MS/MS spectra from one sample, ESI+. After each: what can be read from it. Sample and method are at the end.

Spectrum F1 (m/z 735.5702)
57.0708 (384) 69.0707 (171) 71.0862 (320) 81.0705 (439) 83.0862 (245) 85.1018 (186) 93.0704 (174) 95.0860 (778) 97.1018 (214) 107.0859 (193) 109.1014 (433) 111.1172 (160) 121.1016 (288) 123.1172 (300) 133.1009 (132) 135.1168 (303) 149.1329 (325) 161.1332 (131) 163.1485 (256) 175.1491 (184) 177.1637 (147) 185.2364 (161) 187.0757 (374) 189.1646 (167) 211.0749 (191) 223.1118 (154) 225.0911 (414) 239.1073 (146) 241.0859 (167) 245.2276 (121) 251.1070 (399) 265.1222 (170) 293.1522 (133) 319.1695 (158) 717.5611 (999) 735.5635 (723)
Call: Mass differences fit H2O to 717.5611. Small ions: 163.1485 C12H19+, 161.1332 C12H17+, 149.1329 C11H17+, 123.1172 C9H15+, 121.1016 C9H13+, 111.1172 C8H15+, 109.1014 C8H13+, 107.0859 C8H11+, 97.1018 C7H13+, 95.0860 C7H11+, 93.0704 C7H9+, 85.1018 C6H13+, 83.0862 C6H11+, 81.0705 C6H9+, 71.0862 C5H11+, 69.0707 C5H9+. Formula: undetermined. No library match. Observed at 1642 s.

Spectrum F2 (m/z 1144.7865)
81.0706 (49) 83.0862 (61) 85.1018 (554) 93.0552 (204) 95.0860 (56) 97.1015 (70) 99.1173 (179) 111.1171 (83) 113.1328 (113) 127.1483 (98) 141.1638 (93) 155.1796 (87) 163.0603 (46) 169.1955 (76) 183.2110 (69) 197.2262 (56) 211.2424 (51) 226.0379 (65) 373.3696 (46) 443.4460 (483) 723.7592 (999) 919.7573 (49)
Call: Small ions: 169.1955 C12H25+, 127.1483 C9H19+, 113.1328 C8H17+, 111.1171 C8H15+, 99.1173 C7H15+, 97.1015 C7H13+, 95.0860 C7H11+, 93.0552 C3H9O3+, 85.1018 C6H13+, 83.0862 C6H11+. Formula: undetermined. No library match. Observed at 1645 s.

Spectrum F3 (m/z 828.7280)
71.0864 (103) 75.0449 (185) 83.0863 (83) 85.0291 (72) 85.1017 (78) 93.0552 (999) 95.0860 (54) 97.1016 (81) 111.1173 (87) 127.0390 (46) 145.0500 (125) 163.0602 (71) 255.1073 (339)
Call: Small ions: 145.0500 C6H9O4+, 111.1173 C8H15+, 97.1016 C7H13+, 95.0860 C7H11+, 93.0552 C3H9O3+, 85.1017 C6H13+, 85.0291 C4H5O2+, 83.0863 C6H11+, 75.0449 C3H7O2+. Formula: undetermined. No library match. Observed at 1645 s.

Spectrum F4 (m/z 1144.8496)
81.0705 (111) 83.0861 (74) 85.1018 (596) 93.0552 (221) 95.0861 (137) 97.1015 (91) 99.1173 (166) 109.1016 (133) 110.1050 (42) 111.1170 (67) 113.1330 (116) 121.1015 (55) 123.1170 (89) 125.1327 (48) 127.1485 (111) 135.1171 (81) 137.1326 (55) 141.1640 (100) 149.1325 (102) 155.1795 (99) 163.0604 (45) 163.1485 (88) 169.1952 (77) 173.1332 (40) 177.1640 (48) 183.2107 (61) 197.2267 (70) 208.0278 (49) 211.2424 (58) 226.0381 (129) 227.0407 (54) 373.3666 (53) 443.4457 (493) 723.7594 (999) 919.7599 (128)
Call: Small ions: 163.1485 C12H19+, 141.1640 C10H21+, 135.1171 C10H15+, 127.1485 C9H19+, 123.1170 C9H15+, 121.1015 C9H13+, 113.1330 C8H17+, 111.1170 C8H15+, 109.1016 C8H13+, 99.1173 C7H15+, 97.1015 C7H13+, 95.0861 C7H11+, 93.0552 C3H9O3+, 85.1018 C6H13+, 83.0861 C6H11+, 81.0705 C6H9+. Formula: undetermined. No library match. Observed at 1647 s.

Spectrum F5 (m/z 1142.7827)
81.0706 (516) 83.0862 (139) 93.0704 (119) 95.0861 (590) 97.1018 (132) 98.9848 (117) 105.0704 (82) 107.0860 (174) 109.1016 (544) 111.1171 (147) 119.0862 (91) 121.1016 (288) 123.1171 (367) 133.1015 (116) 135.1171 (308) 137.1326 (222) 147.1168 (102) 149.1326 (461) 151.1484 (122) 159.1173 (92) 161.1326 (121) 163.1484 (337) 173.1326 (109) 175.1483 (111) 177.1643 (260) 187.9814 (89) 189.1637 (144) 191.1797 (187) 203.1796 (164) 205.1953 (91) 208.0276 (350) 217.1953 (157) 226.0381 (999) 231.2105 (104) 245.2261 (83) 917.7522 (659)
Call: Small ions: 159.1173 C12H15+, 151.1484 C11H19+, 137.1326 C10H17+, 135.1171 C10H15+, 133.1015 C10H13+, 123.1171 C9H15+, 121.1016 C9H13+, 119.0862 C9H11+, 111.1171 C8H15+, 109.1016 C8H13+, 107.0860 C8H11+, 105.0704 C8H9+, 97.1018 C7H13+, 95.0861 C7H11+, 93.0704 C7H9+, 83.0862 C6H11+, 81.0706 C6H9+. Formula: undetermined. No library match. Observed at 1649 s.

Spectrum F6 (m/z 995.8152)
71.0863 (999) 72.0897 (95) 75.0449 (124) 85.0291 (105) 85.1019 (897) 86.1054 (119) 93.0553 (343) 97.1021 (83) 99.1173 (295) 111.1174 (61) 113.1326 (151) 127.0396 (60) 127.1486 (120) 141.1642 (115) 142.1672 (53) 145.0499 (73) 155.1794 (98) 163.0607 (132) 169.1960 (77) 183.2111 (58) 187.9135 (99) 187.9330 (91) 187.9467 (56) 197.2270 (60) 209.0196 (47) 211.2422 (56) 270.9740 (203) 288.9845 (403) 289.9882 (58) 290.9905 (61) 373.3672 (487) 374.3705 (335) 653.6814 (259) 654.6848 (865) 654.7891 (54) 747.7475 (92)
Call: Small ions: 169.1960 C12H25+, 163.0607 C6H11O5+, 141.1642 C10H21+, 127.1486 C9H19+, 127.0396 C6H7O3+, 113.1326 C8H17+, 111.1174 C8H15+, 99.1173 C7H15+, 93.0553 C3H9O3+, 85.1019 C6H13+, 85.0291 C4H5O2+, 75.0449 C3H7O2+, 71.0863 C5H11+. Formula: undetermined. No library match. Observed at 1651 s.

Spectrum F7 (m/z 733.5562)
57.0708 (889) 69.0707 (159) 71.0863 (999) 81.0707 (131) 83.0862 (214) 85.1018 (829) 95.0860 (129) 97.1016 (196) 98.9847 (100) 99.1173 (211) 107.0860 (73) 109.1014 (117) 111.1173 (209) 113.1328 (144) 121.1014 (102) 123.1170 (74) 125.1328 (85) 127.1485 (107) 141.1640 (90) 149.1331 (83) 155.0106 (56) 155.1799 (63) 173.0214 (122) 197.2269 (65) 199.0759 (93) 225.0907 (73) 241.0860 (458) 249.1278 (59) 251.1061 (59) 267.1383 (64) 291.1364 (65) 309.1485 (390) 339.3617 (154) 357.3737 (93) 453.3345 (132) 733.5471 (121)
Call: Small ions: 155.1799 C11H23+, 149.1331 C11H17+, 141.1640 C10H21+, 127.1485 C9H19+, 125.1328 C9H17+, 123.1170 C9H15+, 121.1014 C9H13+, 113.1328 C8H17+, 111.1173 C8H15+, 109.1014 C8H13+, 107.0860 C8H11+, 99.1173 C7H15+, 97.1016 C7H13+, 95.0860 C7H11+, 85.1018 C6H13+, 83.0862 C6H11+, 81.0707 C6H9+, 71.0863 C5H11+, 69.0707 C5H9+. Formula: undetermined. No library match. Observed at 1651 s.

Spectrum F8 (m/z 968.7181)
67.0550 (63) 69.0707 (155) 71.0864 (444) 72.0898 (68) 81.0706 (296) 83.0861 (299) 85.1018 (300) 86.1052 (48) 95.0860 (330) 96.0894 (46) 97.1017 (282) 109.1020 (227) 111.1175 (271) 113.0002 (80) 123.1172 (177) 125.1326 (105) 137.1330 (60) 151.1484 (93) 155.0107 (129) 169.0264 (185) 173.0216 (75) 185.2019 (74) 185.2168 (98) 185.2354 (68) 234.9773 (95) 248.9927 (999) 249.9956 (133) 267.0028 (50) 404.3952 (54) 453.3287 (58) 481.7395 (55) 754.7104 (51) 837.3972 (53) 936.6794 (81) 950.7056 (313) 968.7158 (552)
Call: Small ions: 151.1484 C11H19+, 137.1330 C10H17+, 125.1326 C9H17+, 123.1172 C9H15+, 111.1175 C8H15+, 109.1020 C8H13+, 97.1017 C7H13+, 95.0860 C7H11+, 85.1018 C6H13+, 83.0861 C6H11+, 81.0706 C6H9+, 69.0707 C5H9+, 67.0550 C5H7+. Formula: undetermined. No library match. Observed at 1651 s.

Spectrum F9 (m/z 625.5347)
69.0707 (513)(C5H9+) 81.0705 (999)(C6H9+) 83.0863 (146)(C6H11+) 93.0704 (168)(C7H9+) 95.0861 (484)(C7H11+) 107.0861 (289)(C8H11+) 109.1016 (365)(C8H13+) 111.0807 (78)(C7H11O+) 111.1178 (85)(C8H15+) 119.0857 (231)(C9H11+) 121.1016 (391)(C9H13+) 123.1169 (237)(C9H15+) 133.1015 (156)(C10H13+) 135.1169 (228)(C10H15+) 137.1326 (479)(C10H17+) 145.1014 (229)(C11H13+) 147.1171 (271)(C11H15+) 149.1325 (193)(C11H17+) 157.1016 (272)(C12H13+) 159.1172 (148)(C12H15+) 161.1328 (99)(C12H17+) 163.1480 (112)(C12H19+) 171.1168 (138)(C13H15+) 173.1326 (113)(C13H17+) 177.1640 (185)(C13H21+) 185.1324 (144)(C14H17+) 187.1485 (121)(C14H19+) 189.1642 (86)(C14H21+) 195.1751 (125)(C13H23O+) 199.1484 (127)(C15H19+) 201.1641 (75)(C15H21+) 209.1322 (93) 211.1483 (183)(C16H19+) 213.1631 (92) 417.3555 (220) 625.5333 (367)(C45H69O+ precursor)
Call: Best ion formula, uncertain: C45H69O+. Confidence 0.58. Observed at 1651 s.

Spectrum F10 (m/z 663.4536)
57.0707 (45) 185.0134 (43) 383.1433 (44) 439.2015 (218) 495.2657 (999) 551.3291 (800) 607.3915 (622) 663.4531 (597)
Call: Best ion formula, uncertain: C42H64O4P+. The call may need more than this one scan. Observed at 1651 s.

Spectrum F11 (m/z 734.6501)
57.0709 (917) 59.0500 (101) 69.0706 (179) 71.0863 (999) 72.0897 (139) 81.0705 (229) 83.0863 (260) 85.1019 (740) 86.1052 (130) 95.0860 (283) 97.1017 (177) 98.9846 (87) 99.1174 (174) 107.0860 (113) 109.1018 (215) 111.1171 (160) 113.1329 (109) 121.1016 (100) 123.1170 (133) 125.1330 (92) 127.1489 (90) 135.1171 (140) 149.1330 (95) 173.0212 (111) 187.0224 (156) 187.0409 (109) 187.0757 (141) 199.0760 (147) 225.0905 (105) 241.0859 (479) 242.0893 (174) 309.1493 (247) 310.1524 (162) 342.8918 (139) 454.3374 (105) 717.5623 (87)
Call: Ion C43H90O6P+, likely [M+H]+ of C43H89O6P; structure open. The selected precursor is its M+1 isotope peak. Confidence 0.80. Observed at 1652 s.

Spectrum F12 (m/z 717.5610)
55.0551 (184)(C4H7+) 57.0708 (172)(C4H9+) 67.0550 (120)(C5H7+) 69.0707 (266)(C5H9+) 81.0706 (783)(C6H9+) 83.0862 (726)(C6H11+) 93.0705 (129)(C7H9+) 95.0861 (718)(C7H11+) 97.1018 (246)(C7H13+) 107.0857 (223)(C8H11+) 109.1016 (547)(C8H13+) 119.0859 (131)(C9H11+) 121.1014 (379)(C9H13+) 123.1169 (316)(C9H15+) 133.1014 (118)(C10H13+) 135.1169 (324)(C10H15+) 137.1328 (112)(C10H17+) 147.1168 (176)(C11H15+) 149.1331 (263)(C11H17+) 161.1326 (172)(C12H17+) 163.1481 (205)(C12H19+) 173.1329 (142)(C13H17+) 175.1485 (115)(C13H19+) 177.1638 (125)(C13H21+) 187.0756 (598)(C12H11O2+) 189.1645 (156)(C14H21+) 201.1644 (111)(C15H21+) 225.0910 (844) 227.1069 (270)(C15H15O2+) 239.1069 (268)(C16H15O2+) 251.1063 (443) 265.1221 (416) 293.1540 (142) 307.1698 (123)(C21H23O2+) 319.1701 (165)(C22H23O2+) 717.5598 (999)(C51H73O2+ precursor)
Call: Composition C51H73O2+; not identified further. Class: Prenol lipids. Confidence 0.95. Observed at 1654 s.

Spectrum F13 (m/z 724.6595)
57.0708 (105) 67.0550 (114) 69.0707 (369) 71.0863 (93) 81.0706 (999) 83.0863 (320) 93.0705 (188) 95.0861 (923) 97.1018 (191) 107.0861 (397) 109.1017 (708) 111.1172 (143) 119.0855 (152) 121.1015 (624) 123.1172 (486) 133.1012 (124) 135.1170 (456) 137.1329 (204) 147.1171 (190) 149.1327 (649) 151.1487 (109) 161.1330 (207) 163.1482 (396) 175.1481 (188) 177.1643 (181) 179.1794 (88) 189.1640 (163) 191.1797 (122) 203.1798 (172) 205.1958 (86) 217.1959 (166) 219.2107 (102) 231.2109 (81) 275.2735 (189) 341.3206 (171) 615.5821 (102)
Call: Small ions: 161.1330 C12H17+, 151.1487 C11H19+, 149.1327 C11H17+, 147.1171 C11H15+, 137.1329 C10H17+, 123.1172 C9H15+, 121.1015 C9H13+, 111.1172 C8H15+, 109.1017 C8H13+, 107.0861 C8H11+, 97.1018 C7H13+, 95.0861 C7H11+, 93.0705 C7H9+, 83.0863 C6H11+, 81.0706 C6H9+, 71.0863 C5H11+, 69.0707 C5H9+, 67.0550 C5H7+. Ranked ion formulas (unconfirmed): C48H86NO3+ (score 0.50, explains 82%). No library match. Observed at 1657 s.

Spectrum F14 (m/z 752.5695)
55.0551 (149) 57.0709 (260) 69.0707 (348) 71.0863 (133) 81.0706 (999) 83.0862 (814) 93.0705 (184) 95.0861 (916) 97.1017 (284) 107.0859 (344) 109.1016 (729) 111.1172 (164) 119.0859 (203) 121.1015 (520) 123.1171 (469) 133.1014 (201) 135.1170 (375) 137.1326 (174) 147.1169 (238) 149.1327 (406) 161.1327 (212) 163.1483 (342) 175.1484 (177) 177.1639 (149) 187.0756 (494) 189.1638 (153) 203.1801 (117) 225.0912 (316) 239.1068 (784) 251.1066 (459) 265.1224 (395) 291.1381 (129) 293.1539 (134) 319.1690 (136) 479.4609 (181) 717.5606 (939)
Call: Small ions: 137.1326 C10H17+, 135.1170 C10H15+, 133.1014 C10H13+, 123.1171 C9H15+, 121.1015 C9H13+, 119.0859 C9H11+, 111.1172 C8H15+, 109.1016 C8H13+, 107.0859 C8H11+, 97.1017 C7H13+, 95.0861 C7H11+, 93.0705 C7H9+, 83.0862 C6H11+, 81.0706 C6H9+, 71.0863 C5H11+. Formula: undetermined. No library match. Observed at 1657 s.

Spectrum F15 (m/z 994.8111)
71.0863 (531)(C5H11+) 75.0448 (48)(C3H7O2+) 83.0866 (43)(C6H11+) 85.0293 (71)(C4H5O2+) 85.1019 (509)(C6H13+) 93.0552 (203)(C3H9O3+) 97.1018 (56)(C7H13+) 99.1173 (174)(C7H15+) 111.1176 (73)(C8H15+) 113.1333 (89)(C8H17+) 125.1326 (42)(C9H17+) 127.1479 (100)(C9H19+) 141.1645 (81)(C10H21+) 145.0500 (52)(C6H9O4+) 155.1800 (76)(C11H23+) 163.0608 (80)(C6H11O5+) 169.1964 (51)(C12H25+) 176.9931 (95) 197.2269 (46)(C14H29+) 209.0182 (116) 256.9597 (58) 270.9742 (471) 288.9851 (999) 289.9901 (94) 373.3676 (467) 457.3069 (84) 458.3109 (42) 528.3876 (90) 653.6818 (700)(C43H89O3+) 746.7474 (200) 826.7125 (79) 882.7466 (95) 900.7451 (83) 962.7049 (58) 976.7151 (52)
Call: Best ion formula, uncertain: C55H112NO13+. Confidence 0.52. Observed at 1657 s.
Chance of each structure for C55H108O13 [M+NH4]+: CC(C)CCCC(C)CCCC(C)CCCC(C)CCOCC(COC1OC(COC2OC(CO)C(O)C(O)C2O)C(O)C(O)C1O)OCCC(C)CCCC(C)CCCC(C)CCCC(C)C, p=0.18; CC(C)CCCC(C)CCCC(C)CCCC(C)CCOCC(COC1OC(CO)C(OC2OC(CO)C(O)C(O)C2O)C(O)C1O)OCCC(C)CCCC(C)CCCC(C)CCCC(C)C, p=0.05; CC(C)CCCC(C)CCCC(C)CCCC(C)CCOCC(COCCC(C)CCCC(C)CCCC(C)CCCC(C)C)OC1OC(CO)C(OC2OC(CO)C(O)C(O)C2O)C(O)C1O, p=0.04; CC(C)CCCC(C)CCCC(C)CCCC(C)CCOCC(COC1OC(C(O)COC2OC(C(O)CO)C(O)C2O)C(O)C1O)OCCC(C)CCCC(C)CCCC(C)CCCC(C)C, p=0.03; none of these, p=0.70

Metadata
Sample origin: Halapricum desulfurican
MS platform: Q Exactive
Material: archaeal cells, intact polar lipids
Strain: HSR12-1
Study: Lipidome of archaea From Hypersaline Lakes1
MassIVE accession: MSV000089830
